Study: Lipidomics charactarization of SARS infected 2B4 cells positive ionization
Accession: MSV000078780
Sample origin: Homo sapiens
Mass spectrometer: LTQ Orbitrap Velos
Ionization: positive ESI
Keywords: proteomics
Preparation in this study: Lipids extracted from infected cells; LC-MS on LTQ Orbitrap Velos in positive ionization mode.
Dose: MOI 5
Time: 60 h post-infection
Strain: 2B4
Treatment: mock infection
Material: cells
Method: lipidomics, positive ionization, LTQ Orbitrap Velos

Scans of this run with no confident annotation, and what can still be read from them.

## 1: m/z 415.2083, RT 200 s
strong (>30%): 119.0482 [C8H7O+]
medium (5-30%): 295.0899 397.1781 277.1407 [C16H21O4+] 126.9872
weak (<5%): 133.0926
Annotation: Ion formula probably C24H31O6+. (p = 0.74).
Candidates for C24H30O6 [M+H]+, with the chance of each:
  Cc1cccc(C(=O)OOC(C)(C)CCC(C)(C)OOC(=O)c2cccc(C)c2)c1: 13%
  none of these: 87%

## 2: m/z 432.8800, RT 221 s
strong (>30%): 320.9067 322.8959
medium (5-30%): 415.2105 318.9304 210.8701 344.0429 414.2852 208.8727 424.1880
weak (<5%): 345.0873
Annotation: Likely inorganic or metal-containing ion. (p = 0.80)

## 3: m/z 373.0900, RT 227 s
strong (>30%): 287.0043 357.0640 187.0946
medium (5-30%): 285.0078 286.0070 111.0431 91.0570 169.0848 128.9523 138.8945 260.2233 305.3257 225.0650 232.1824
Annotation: Fragments with one fitting formula: 169.0848 C9H13O3+, 111.0431 C6H7O2+.

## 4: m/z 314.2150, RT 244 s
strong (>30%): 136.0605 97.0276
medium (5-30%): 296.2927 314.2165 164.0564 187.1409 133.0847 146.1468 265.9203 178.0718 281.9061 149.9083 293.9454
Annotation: Ion formula C13H32NO7+; adduct and structure open. This scan alone may not settle the call.

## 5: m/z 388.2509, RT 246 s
strong (>30%): 133.0848 [C6H13O3+]
medium (5-30%): 177.1107 [C8H17O4+] 371.2252 [C16H35O9+ (NH3 lost)] 102.1268
weak (<5%): 346.9519 120.0468 328.0551
Annotation: Likely Octaethylene glycol, OCCOCCOCCOCCOCCOCCOCCOCCO (C16H34O9, [M+NH4]+). Likely class: Organooxygen compounds. (p = 0.89).
Candidates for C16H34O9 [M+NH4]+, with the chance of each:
  Octaethylene glycol, OCCOCCOCCOCCOCCOCCOCCOCCO: 89%
  none of these: 11%

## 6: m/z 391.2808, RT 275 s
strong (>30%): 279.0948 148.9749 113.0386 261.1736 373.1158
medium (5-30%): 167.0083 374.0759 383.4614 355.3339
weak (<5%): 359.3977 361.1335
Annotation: Ion formula probably C24H39O4+. Much of the strong signal is not assigned to this ion.

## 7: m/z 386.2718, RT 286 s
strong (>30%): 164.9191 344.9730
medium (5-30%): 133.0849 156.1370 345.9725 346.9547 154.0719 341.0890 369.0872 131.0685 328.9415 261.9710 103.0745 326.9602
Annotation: Fragments with one fitting formula: 156.1370 C9H18NO+, 133.0849 C6H13O3+, 103.0745 C5H11O2+.

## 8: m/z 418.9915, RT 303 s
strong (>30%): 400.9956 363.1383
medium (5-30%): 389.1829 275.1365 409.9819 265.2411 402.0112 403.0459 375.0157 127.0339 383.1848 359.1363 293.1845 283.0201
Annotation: Likely inorganic or metal-containing ion. This scan alone may not settle the call. (p = 0.73)
